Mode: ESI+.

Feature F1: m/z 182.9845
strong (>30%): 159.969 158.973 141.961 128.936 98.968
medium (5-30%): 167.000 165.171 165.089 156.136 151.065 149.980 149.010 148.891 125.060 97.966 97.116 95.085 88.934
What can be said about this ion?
Likely inorganic or metal-containing ion. A better scan would help confirm this. Confidence 0.76. RT 3.0 min.

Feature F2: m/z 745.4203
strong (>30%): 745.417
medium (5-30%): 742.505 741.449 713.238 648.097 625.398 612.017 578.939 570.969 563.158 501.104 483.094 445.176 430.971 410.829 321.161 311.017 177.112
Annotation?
Tentative composition C32H66NaO17+. Another ion of the same compound would help confirm this. RT 3.2 min.

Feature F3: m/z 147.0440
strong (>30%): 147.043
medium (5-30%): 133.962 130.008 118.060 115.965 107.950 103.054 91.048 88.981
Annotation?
Tentative composition C9H7O2+. RT 3.3 min.

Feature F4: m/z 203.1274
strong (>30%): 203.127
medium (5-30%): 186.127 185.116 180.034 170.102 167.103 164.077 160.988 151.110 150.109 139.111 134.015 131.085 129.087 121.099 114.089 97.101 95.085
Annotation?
Tentative composition C10H19O4+. RT 3.6 min.

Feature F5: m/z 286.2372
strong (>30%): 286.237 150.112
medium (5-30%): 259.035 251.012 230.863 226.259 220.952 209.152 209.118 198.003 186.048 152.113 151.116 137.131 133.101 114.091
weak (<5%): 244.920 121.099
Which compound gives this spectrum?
Tentative composition C16H32NO3+. Confidence 0.61. RT 3.7 min.
Annotated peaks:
114.091 C6H12NO+
133.101 C10H13+
137.131 C10H17+
150.112 C6H16NO3+
209.152 C13H21O2+ (loss of C3H11NO)
286.237 C16H32NO3+ (precursor)

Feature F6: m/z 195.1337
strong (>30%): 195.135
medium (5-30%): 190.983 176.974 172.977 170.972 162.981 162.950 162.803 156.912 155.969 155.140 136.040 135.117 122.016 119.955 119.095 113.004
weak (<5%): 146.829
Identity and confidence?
Ion formula C10H20NaO2+; adduct and structure open. Another ion of the same compound would help confirm this. RT 3.8 min.

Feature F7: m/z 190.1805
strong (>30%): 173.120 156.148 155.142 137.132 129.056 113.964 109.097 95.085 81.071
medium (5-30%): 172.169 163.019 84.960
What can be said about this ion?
Ion formula C10H24NO2+; adduct and structure open. RT 3.8 min.

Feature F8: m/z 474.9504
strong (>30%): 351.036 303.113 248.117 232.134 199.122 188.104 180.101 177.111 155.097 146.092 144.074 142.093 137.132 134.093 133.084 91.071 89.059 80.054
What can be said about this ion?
Low-mass fragments fit 137.132 C10H17+, 89.059 C4H9O2+. Often a marker: 89.059 (polyethylene glycol unit); isomers are possible. RT 3.8 min.

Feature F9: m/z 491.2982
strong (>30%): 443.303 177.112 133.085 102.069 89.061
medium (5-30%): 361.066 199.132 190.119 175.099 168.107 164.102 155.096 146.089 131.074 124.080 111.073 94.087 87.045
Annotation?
Low-mass fragments fit 89.061 C4H9O2+, 87.045 C4H7O2+. Often a marker: 89.061 (polyethylene glycol unit); isomers are possible. RT 3.8 min.

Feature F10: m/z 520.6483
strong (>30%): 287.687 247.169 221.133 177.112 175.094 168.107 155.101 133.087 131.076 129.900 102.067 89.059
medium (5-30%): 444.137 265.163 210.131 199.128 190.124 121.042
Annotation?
Low-mass fragments fit 89.059 C4H9O2+. Often a marker: 89.059 (polyethylene glycol unit); isomers are possible. RT 3.9 min.

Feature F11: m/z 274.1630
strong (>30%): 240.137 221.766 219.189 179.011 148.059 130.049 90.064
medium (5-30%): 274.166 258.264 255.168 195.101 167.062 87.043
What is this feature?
C13H24NO5+; most likely C13H23NO5 as [M+H]+. No structure assigned. Likely class: Carboxylic acids and derivatives. A better scan would help confirm this. Confidence 0.82. RT 3.9 min.
Annotated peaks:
87.043 C4H7O2+
130.049 C5H8NO3+
148.059 C5H10NO4+
195.101 C11H15O3+ (loss of C2H9NO2)
274.166 C13H24NO5+ (precursor)
Structure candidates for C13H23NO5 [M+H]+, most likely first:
Glu-C8:0, CCCCCCCC(=O)NC(CCC(=O)O)C(=O)O (0.31)
2-(4-methylheptanoylamino)pentanedioic acid, CCCC(C)CCC(=O)NC(CCC(=O)O)C(=O)O (0.16)
2-(3,4,4-trimethylpentanoylamino)pentanedioic acid, CC(CC(=O)NC(CCC(=O)O)C(=O)O)C(C)(C)C (0.05)
not listed (0.48)

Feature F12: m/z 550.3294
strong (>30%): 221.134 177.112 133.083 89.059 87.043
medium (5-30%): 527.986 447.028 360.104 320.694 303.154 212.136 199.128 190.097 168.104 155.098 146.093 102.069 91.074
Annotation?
Low-mass fragments fit 91.074 C4H11O2+, 89.059 C4H9O2+, 87.043 C4H7O2+. Often a marker: 89.059 (polyethylene glycol unit); isomers are possible. RT 3.9 min.

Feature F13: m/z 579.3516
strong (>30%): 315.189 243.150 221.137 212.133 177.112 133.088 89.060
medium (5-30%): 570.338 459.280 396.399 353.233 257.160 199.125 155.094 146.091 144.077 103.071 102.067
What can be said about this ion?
Low-mass fragments fit 146.091 C5H12N3O2+, 89.060 C4H9O2+. Often a marker: 89.060 (polyethylene glycol unit); isomers are possible. RT 4.0 min.

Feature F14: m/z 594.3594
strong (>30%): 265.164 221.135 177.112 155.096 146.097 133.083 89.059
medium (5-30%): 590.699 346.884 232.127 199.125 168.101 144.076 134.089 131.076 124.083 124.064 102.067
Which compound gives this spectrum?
Low-mass fragments fit 146.097 C10H12N+, 89.059 C4H9O2+. Often a marker: 89.059 (polyethylene glycol unit); isomers are possible. RT 4.0 min.

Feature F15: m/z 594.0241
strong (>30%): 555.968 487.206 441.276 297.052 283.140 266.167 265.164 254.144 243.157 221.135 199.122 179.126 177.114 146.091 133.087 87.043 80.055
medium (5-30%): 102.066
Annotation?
Low-mass fragments fit 87.043 C4H7O2+. RT 4.0 min.

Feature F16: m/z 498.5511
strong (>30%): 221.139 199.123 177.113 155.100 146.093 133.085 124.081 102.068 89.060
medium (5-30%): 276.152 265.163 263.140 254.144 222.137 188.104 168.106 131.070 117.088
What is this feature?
Low-mass fragments fit 89.060 C4H9O2+. Often a marker: 89.060 (polyethylene glycol unit); isomers are possible. RT 4.1 min.

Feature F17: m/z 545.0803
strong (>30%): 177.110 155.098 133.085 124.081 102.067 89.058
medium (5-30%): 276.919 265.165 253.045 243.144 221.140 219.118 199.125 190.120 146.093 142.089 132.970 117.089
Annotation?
Low-mass fragments fit 89.058 C4H9O2+. Often a marker: 89.058 (polyethylene glycol unit); isomers are possible. RT 4.2 min.

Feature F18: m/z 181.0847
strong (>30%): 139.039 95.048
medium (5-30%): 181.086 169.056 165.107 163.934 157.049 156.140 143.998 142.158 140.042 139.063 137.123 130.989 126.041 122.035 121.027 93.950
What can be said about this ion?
Tentative composition C10H13O3+. Confidence 0.68. RT 4.3 min.
Annotated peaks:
95.048 C6H7O+ (loss of C4H6O2)
139.039 C7H7O3+ (loss of C3H6)
181.086 C10H13O3+ (precursor)
Structure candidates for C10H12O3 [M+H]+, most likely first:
Propylparaben, CCCOC(=O)c1ccc(O)cc1 (0.26)
not listed (0.74)

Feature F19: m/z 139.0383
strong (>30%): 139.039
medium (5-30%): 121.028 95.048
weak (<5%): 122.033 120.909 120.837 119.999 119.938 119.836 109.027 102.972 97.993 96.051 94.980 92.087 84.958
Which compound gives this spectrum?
C7H7O3+; most likely C7H6O3 as [M+H]+. No structure assigned. A better scan would help confirm this. Confidence 0.83. RT 4.3 min.
Annotated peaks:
95.048 C6H7O+ (loss of CO2)
109.027 C6H5O2+ (loss of CH2O)
121.028 C7H5O2+ (loss of H2O)
139.039 C7H7O3+ (precursor)

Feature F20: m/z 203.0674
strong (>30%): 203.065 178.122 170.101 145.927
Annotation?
Tentative composition C10H12NaO3+. Another ion of the same compound would help confirm this. Much of the strong signal is not assigned to this ion. RT 4.3 min.

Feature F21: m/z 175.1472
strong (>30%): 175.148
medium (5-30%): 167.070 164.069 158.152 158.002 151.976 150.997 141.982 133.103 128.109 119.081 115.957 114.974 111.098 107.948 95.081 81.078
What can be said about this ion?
Ion formula C13H19+; adduct and structure open. A better scan would help confirm this. Much of the strong signal is not assigned to this ion. RT 4.5 min.

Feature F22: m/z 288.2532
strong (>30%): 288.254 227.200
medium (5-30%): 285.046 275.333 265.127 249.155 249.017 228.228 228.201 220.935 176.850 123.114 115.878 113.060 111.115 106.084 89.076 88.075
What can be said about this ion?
[M+H]+ of C16H33NO3; a weak lead is Lauryl diethanolamide, CCCCCCCCCCCC(=O)N(CCO)CCO or something close to it. RT 5.0 min.

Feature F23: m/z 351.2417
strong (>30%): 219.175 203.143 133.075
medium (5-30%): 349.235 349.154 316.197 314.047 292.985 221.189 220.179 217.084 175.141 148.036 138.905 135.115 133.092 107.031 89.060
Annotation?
Low-mass fragments fit 89.060 C4H9O2+. Often a marker: 89.060 (polyethylene glycol unit); isomers are possible. Candidate ion formulas, none certain: C23H31N2O+ (28% of fragment height). RT 5.1 min.

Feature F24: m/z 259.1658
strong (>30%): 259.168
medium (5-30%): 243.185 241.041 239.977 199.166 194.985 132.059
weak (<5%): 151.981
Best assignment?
Tentative composition C15H24NaO2+. Another ion of the same compound would help confirm this. RT 5.3 min.

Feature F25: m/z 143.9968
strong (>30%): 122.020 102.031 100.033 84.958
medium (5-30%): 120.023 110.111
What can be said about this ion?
Likely inorganic or metal-containing ion. A better scan would help confirm this. Confidence 0.73. RT 5.3 min.

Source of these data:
Study organism: Homo sapiens
Instrument: maXis
Preparation in this study: Products extracted in 50:50 ethanol/water, dried, resuspended with internal standards (fluconazole, amitriptyline); UPLC C18 column, maXis Q-TOF, positive ESI, data-dependent MS/MS, m/z 80-2000.
This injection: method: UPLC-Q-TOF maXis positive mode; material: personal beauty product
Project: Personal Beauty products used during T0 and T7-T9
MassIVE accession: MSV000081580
